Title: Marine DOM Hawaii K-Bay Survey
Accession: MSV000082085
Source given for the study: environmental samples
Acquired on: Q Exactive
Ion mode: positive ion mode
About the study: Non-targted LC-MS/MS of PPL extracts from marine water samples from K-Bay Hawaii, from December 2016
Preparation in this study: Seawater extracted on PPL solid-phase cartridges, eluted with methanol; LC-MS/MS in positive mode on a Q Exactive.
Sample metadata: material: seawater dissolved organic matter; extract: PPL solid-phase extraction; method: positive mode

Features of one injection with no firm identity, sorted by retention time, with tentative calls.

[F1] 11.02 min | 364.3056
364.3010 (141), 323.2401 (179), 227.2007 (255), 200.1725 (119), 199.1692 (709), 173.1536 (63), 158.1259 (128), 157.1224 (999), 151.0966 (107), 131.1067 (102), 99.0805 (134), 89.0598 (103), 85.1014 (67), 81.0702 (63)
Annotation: Ion formula probably C19H42NO5+. Estimated probability 0.67.
Annotated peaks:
  m/z 199.1692 C12H23O2+
  m/z 173.1536 C10H21O2+
  m/z 157.1224 C9H17O2+
  m/z 151.0966 C6H15O4+
  m/z 131.1067 C7H15O2+
  m/z 99.0805 C6H11O+
  m/z 85.1014 C6H13+
  m/z 81.0702 C6H9+

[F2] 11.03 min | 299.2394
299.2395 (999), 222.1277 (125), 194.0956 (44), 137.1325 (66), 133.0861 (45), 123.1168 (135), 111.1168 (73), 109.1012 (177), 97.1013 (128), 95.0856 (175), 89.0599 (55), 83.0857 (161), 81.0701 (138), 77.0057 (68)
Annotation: Ion C18H35OS+, likely [M+H]+ of C18H34OS; structure open. Estimated probability 0.89.
Annotated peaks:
  m/z 299.2395 C18H35OS+ precursor
  m/z 137.1325 C10H17+
  m/z 123.1168 C9H15+
  m/z 111.1168 C8H15+
  m/z 109.1012 C8H13+
  m/z 97.1013 C7H13+
  m/z 95.0856 C7H11+
  m/z 83.0857 C6H11+
  m/z 81.0701 C6H9+
  m/z 77.0057 C2H5OS+

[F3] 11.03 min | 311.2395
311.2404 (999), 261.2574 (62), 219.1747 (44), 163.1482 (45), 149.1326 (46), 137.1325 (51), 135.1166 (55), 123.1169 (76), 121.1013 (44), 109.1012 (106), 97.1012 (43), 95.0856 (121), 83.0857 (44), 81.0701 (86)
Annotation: By mass alone: 163.1482 C12H19+, 149.1326 C11H17+, 137.1325 C10H17+, 135.1166 C10H15+, 123.1169 C9H15+, 121.1013 C9H13+, 109.1012 C8H13+, 97.1012 C7H13+, 95.0856 C7H11+, 83.0857 C6H11+, 81.0701 C6H9+. Tentative formulas, best first: C19H35OS+ (score 0.29, explains 100%). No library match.

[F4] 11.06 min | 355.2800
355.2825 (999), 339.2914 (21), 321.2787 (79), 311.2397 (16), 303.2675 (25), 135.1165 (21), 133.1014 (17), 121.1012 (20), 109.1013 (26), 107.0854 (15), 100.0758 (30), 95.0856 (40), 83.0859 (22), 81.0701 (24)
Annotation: Ion formula probably C19H40NaO4+. This ion alone may not settle the call. Estimated probability 0.52.
Annotated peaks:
  m/z 355.2825 C19H40NaO4+ precursor
  m/z 135.1165 C10H15+
  m/z 133.1014 C10H13+
  m/z 121.1012 C9H13+
  m/z 109.1013 C8H13+
  m/z 107.0854 C8H11+
  m/z 95.0856 C7H11+
  m/z 83.0859 C6H11+
  m/z 81.0701 C6H9+

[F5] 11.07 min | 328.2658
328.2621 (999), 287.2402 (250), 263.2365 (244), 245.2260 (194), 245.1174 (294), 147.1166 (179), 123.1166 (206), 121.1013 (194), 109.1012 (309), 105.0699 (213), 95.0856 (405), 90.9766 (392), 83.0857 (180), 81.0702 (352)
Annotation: By mass alone: 123.1166 C9H15+, 121.1013 C9H13+, 109.1012 C8H13+, 105.0699 C8H9+, 95.0856 C7H11+, 83.0857 C6H11+, 81.0702 C6H9+. No formula scored well. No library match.

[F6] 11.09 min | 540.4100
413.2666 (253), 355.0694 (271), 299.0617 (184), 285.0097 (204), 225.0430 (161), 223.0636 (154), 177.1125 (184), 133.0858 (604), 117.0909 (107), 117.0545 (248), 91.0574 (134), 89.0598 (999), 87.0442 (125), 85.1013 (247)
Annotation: Ion C27H58NO9+, likely [M+NH4]+ of C27H54O9; structure open. Class: Carboxylic acids and derivatives. Estimated probability 0.87.
Annotated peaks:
  m/z 177.1125 C8H17O4+
  m/z 133.0858 C6H13O3+
  m/z 117.0909 C6H13O2+
  m/z 117.0545 C5H9O3+
  m/z 89.0598 C4H9O2+
  m/z 87.0442 C4H7O2+
  m/z 85.1013 C6H13+

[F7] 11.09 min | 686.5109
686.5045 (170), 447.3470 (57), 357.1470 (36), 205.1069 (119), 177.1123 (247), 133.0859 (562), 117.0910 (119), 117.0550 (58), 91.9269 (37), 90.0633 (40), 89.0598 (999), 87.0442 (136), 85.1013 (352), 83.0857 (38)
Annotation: By mass alone: 117.0550 C5H9O3+, 89.0598 C4H9O2+, 87.0442 C4H7O2+, 85.1013 C6H13+. Often a marker: 89.0598 (polyethylene glycol unit); isomers are possible. No formula scored well. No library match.

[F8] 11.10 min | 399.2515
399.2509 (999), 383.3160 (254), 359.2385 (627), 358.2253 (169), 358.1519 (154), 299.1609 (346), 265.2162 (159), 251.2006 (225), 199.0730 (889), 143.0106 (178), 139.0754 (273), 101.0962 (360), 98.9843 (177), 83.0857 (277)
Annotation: [M+H]+ of C18H39O7P; best candidate, uncertain: Tri(butoxyethyl)phosphate, CCCCOCCOP(=O)(OCCOCCCC)OCCOCCCC. Estimated probability 0.62.
Annotated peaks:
  m/z 399.2509 C18H40O7P+ precursor
  m/z 299.1609 C12H28O6P+
  m/z 265.2162 C17H29O2+
  m/z 251.2006 C16H27O2+
  m/z 199.0730 C6H16O5P+
  m/z 143.0106 C2H8O5P+
  m/z 139.0754 C8H11O2+
  m/z 101.0962 C6H13O+
  m/z 98.9843 H4O4P+
  m/z 83.0857 C6H11+
Possible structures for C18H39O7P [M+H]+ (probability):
  Tri(butoxyethyl)phosphate, CCCCOCCOP(=O)(OCCOCCCC)OCCOCCCC 0.62
  tris[1-(2-methylpropoxy)ethyl] phosphate, CC(C)COC(C)OP(=O)(OC(C)OCC(C)C)OC(C)OCC(C)C 0.05
  tris(3-hydroxyhexyl) phosphate, CCCC(O)CCOP(=O)(OCCC(O)CCC)OCCC(O)CCC 0.05
  something else 0.28

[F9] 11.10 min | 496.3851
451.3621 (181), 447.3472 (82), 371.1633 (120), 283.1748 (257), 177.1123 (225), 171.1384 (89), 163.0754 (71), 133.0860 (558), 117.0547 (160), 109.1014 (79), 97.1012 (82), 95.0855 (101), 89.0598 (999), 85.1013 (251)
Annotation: Ion C25H54NO8+, likely [M+NH4]+ of C25H50O8; structure open. Estimated probability 0.73.
Annotated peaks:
  m/z 451.3621 C24H51O7+ (CH3NO lost)
  m/z 283.1748 C12H27O7+
  m/z 177.1123 C8H17O4+
  m/z 171.1384 C10H19O2+
  m/z 163.0754 C10H11O2+
  m/z 133.0860 C6H13O3+
  m/z 117.0547 C5H9O3+
  m/z 109.1014 C8H13+
  m/z 97.1012 C7H13+
  m/z 95.0855 C7H11+
  m/z 89.0598 C4H9O2+
  m/z 85.1013 C6H13+
Possible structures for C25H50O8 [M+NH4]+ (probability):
  CCCCCCCCCCCCOCCOCCOCCOCCOCCOCCOC=O (in silico) 0.16
  something else 0.84

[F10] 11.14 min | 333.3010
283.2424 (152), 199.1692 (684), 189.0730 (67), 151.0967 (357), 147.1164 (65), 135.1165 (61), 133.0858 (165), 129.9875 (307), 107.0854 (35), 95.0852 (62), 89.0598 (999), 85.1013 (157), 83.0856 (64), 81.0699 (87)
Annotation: Ion C19H41O4+, likely [M+H]+ of C19H40O4; structure open. Class: Organooxygen compounds. Estimated probability 0.74.
Annotated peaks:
  m/z 151.0967 C6H15O4+
  m/z 147.1164 C11H15+
  m/z 135.1165 C10H15+
  m/z 95.0852 C7H11+
  m/z 85.1013 C6H13+
  m/z 83.0856 C6H11+
  m/z 81.0699 C6H9+
Possible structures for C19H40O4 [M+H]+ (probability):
  2-[2-(2-tridecoxyethoxy)ethoxy]ethanol, CCCCCCCCCCCCCOCCOCCOCCO 0.45
  something else 0.55

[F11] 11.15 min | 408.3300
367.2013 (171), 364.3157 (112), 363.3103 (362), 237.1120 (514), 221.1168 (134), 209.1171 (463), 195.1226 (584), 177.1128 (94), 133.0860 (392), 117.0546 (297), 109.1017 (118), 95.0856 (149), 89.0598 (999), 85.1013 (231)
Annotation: [M+NH4]+ of C21H42O6; a weak lead is 2-[2-[2-(2-dodecoxyethoxy)ethoxy]ethoxy]ethyl formate, CCCCCCCCCCCCOCCOCCOCCOCCOC=O or something close to it. This scan alone may not settle the call. Estimated probability 0.58.
Annotated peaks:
  m/z 363.3103 C20H43O5+ (CH3NO lost)
  m/z 209.1171 C12H17O3+
  m/z 195.1226 C8H19O5+
  m/z 117.0546 C5H9O3+
  m/z 109.1017 C8H13+
  m/z 95.0856 C7H11+
  m/z 85.1013 C6H13+
Possible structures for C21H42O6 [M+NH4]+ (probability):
  2-[2-[2-(2-dodecoxyethoxy)ethoxy]ethoxy]ethyl formate, CCCCCCCCCCCCOCCOCCOCCOCCOC=O 0.58
  something else 0.42

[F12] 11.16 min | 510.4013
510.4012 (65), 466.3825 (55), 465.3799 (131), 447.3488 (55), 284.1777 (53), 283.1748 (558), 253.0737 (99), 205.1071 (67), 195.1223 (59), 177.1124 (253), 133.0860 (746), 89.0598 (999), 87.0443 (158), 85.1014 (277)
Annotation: Ion C26H56NO8+, likely [M+NH4]+ of C26H52O8; structure open. Estimated probability 0.73.
Annotated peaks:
  m/z 510.4012 C26H56NO8+ precursor
  m/z 465.3799 C25H53O7+ (CH3NO lost)
  m/z 283.1748 C12H27O7+
  m/z 205.1071 C9H17O5+
  m/z 195.1223 C8H19O5+
  m/z 177.1124 C8H17O4+
  m/z 133.0860 C6H13O3+
  m/z 89.0598 C4H9O2+
  m/z 87.0443 C4H7O2+
  m/z 85.1014 C6H13+

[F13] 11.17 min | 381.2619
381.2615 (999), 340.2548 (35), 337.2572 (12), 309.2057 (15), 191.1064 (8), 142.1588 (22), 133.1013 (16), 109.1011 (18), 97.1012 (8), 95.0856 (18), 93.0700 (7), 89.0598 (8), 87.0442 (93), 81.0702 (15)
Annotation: By mass alone: 142.1588 C9H20N+, 133.1013 C10H13+, 109.1011 C8H13+, 97.1012 C7H13+, 95.0856 C7H11+, 93.0700 C7H9+, 89.0598 C4H9O2+, 87.0442 C4H7O2+, 81.0702 C6H9+. No formula scored well. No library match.

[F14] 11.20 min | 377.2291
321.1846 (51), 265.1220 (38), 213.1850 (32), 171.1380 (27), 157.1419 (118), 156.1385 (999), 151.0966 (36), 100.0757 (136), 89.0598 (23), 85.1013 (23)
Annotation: Tentative formulas, best first: C17H33N2O7+ (score 0.08, explains 75%). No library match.

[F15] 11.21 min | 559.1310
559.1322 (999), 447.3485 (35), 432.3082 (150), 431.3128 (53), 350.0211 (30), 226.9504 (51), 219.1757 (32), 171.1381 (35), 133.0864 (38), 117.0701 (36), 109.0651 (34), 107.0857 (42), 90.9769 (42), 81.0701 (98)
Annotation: By mass alone: 133.0864 C6H13O3+, 117.0701 C9H9+, 107.0857 C8H11+, 81.0701 C6H9+. Often a marker: 133.0864 (polyethylene glycol unit); isomers are possible. No formula scored well. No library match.

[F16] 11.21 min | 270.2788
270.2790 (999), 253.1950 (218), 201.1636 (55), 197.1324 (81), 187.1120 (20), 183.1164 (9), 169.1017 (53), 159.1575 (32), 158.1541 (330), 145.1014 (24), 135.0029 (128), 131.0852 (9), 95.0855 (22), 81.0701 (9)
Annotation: Ion C17H36NO+, likely [M+H]+ of C17H35NO; structure open.

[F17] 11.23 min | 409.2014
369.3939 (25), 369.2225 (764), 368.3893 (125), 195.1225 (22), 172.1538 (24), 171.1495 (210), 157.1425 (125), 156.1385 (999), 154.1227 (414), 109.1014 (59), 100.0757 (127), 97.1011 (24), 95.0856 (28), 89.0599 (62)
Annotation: Ion formula probably C18H37N2O2S3+. This scan alone may not settle the call. Estimated probability 0.69.
Annotated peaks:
  m/z 171.1495 C9H19N2O+
  m/z 156.1385 C9H18NO+
  m/z 154.1227 C9H16NO+
  m/z 109.1014 C8H13+
  m/z 100.0757 C5H10NO+
Possible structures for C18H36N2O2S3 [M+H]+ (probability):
  CCCCN(CCCC)C(=S)OSOC(=S)N(CCCC)CCCC (in silico) 0.10
  something else 0.90

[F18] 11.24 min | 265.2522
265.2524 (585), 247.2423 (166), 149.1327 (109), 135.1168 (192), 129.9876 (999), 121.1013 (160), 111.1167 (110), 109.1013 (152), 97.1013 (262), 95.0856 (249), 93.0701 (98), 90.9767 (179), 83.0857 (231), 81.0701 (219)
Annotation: Composition C18H33O+; not identified further. Estimated probability 1.00.
Annotated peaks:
  m/z 265.2524 C18H33O+ precursor
  m/z 247.2423 C18H31+ (H2O lost)
  m/z 149.1327 C11H17+
  m/z 135.1168 C10H15+
  m/z 121.1013 C9H13+
  m/z 111.1167 C8H15+
  m/z 109.1013 C8H13+
  m/z 97.1013 C7H13+
  m/z 95.0856 C7H11+
  m/z 93.0701 C7H9+
  m/z 83.0857 C6H11+
  m/z 81.0701 C6H9+

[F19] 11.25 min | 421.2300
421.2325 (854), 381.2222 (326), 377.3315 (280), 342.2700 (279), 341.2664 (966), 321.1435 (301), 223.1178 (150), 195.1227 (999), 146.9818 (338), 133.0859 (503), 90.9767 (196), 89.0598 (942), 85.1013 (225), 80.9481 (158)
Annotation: Ion formula probably C18H39NaO7P+. This scan alone may not settle the call. Estimated probability 0.86.
Annotated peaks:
  m/z 421.2325 C18H39NaO7P+ precursor
  m/z 341.2664 C18H38NaO4+ (HPO3 lost)
  m/z 321.1435 C12H27NaO6P+
  m/z 146.9818 C2H5NaO4P+
  m/z 133.0859 C6H13O3+
  m/z 89.0598 C4H9O2+
  m/z 85.1013 C6H13+

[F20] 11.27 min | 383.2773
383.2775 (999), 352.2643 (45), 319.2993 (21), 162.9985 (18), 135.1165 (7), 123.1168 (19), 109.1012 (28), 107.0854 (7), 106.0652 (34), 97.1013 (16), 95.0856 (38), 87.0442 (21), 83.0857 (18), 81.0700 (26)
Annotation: Ion formula probably C22H39O5+. Estimated probability 0.52.
Annotated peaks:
  m/z 383.2775 C22H39O5+ precursor
  m/z 135.1165 C10H15+
  m/z 123.1168 C9H15+
  m/z 109.1012 C8H13+
  m/z 107.0854 C8H11+
  m/z 97.1013 C7H13+
  m/z 95.0856 C7H11+
  m/z 87.0442 C4H7O2+
  m/z 83.0857 C6H11+
  m/z 81.0700 C6H9+

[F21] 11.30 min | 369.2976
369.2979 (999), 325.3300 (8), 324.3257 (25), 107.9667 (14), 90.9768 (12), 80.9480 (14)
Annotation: Composition C20H42NaO4+; not identified further. This ion alone may not settle the call.

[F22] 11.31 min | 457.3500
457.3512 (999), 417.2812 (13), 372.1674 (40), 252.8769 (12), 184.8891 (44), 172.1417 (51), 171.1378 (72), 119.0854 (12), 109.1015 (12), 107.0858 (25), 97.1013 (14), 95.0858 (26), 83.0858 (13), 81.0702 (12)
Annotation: [M+Na]+ of C24H50O6; a weak lead is CCCCCCCCCCCCCCOCCOCCOCCOCCOCCO or something close to it. This ion alone may not settle the call. Estimated probability 0.56.
Annotated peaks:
  m/z 457.3512 C24H50NaO6+ precursor
  m/z 171.1378 C10H19O2+
  m/z 119.0854 C9H11+
  m/z 109.1015 C8H13+
  m/z 107.0858 C8H11+
  m/z 97.1013 C7H13+
  m/z 95.0858 C7H11+
  m/z 83.0858 C6H11+
  m/z 81.0702 C6H9+

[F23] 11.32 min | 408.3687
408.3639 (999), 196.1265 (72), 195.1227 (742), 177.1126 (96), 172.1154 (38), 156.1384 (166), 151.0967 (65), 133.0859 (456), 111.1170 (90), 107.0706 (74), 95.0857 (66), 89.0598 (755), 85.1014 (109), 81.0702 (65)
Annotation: By mass alone: 111.1170 C8H15+, 107.0706 C4H11O3+, 95.0857 C7H11+, 89.0598 C4H9O2+, 85.1014 C6H13+, 81.0702 C6H9+. Often a marker: 89.0598 (polyethylene glycol unit); isomers are possible. No formula scored well. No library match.

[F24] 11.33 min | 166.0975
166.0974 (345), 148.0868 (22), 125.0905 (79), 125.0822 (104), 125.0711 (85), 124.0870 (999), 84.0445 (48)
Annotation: Ion C8H12N3O+, likely [M+H]+ of C8H11N3O; structure open. Estimated probability 0.89.
Annotated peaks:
  m/z 166.0974 C8H12N3O+ precursor
  m/z 125.0711 C6H9N2O+ (C2H3N lost)
  m/z 124.0870 C6H10N3+ (C2H2O lost)
  m/z 84.0445 C4H6NO+ (C4H6N2 lost)
Possible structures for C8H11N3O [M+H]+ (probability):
  N-(2,5-dimethylpyrimidin-4-yl)acetamide, CC(=O)Nc1nc(C)ncc1C (in silico) 0.09
  CC(=O)Nc1cnc(C)nc1C (in silico) 0.04
  CC(=O)Nc1nc(C)cnc1C (in silico) 0.04
  something else 0.83

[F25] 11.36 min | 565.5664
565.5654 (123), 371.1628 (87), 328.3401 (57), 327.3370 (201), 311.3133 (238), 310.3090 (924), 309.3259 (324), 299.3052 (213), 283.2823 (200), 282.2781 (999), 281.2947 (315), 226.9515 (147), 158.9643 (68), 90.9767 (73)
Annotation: [M+H]+ of C36H72N2O2; probably N-[2-(hexadecanoylamino)ethyl]octadecanamide, CCCCCCCCCCCCCCCCCC(=O)NCCNC(=O)CCCCCCCCCCCCCCC or a near isomer. Class: Fatty Acyls. Estimated probability 0.73.
Annotated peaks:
  m/z 565.5654 C36H73N2O2+ precursor
  m/z 327.3370 C20H43N2O+
  m/z 310.3090 C20H40NO+
  m/z 309.3259 C20H41N2+
  m/z 299.3052 C18H39N2O+
  m/z 282.2781 C18H36NO+
  m/z 281.2947 C18H37N2+
Possible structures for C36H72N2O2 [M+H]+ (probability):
  N-[2-(hexadecanoylamino)ethyl]octadecanamide, CCCCCCCCCCCCCCCCCC(=O)NCCNC(=O)CCCCCCCCCCCCCCC 0.73
  something else 0.27

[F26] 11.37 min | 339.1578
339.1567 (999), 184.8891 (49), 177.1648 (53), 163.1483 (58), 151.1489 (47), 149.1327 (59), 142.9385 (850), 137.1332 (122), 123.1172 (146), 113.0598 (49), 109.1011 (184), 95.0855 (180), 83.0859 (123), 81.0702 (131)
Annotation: By mass alone: 163.1483 C12H19+, 151.1489 C11H19+, 149.1327 C11H17+, 137.1332 C10H17+, 123.1172 C9H15+, 109.1011 C8H13+, 95.0855 C7H11+, 83.0859 C6H11+, 81.0702 C6H9+. No formula scored well. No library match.

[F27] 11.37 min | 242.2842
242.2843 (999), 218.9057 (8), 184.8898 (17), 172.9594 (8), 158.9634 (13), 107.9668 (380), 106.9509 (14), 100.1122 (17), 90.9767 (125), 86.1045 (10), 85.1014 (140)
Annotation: Composition C16H36N+; not identified further.

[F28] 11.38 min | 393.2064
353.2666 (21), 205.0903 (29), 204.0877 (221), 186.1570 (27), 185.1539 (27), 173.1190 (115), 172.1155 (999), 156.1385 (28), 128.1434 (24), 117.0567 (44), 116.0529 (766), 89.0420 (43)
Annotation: Ion C18H37N2OS3+, likely [M+H]+ of C18H36N2OS3; structure open. Estimated probability 0.75.
Annotated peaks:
  m/z 204.0877 C9H18NS2+
  m/z 172.1155 C9H18NS+
  m/z 116.0529 C5H10NS+
  m/z 89.0420 C4H9S+
Possible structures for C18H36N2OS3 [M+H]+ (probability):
  CCCCN(CCCC)C(=O)SSC(=S)N(CCCC)CCCC (in silico) 0.10
  CCCCN(CCCC)C(=S)S(=O)C(=S)N(CCCC)CCCC (in silico) 0.05
  something else 0.85

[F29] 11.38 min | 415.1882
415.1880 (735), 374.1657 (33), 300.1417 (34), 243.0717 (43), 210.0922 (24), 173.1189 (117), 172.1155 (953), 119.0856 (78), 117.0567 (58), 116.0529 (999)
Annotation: Ion C18H36N2NaOS3+, likely [M+Na]+ of C18H36N2OS3; structure open. This ion alone may not settle the call. Estimated probability 0.70.
Annotated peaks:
  m/z 415.1880 C18H36N2NaOS3+ precursor
  m/z 172.1155 C9H18NS+
  m/z 119.0856 C9H11+
  m/z 116.0529 C5H10NS+
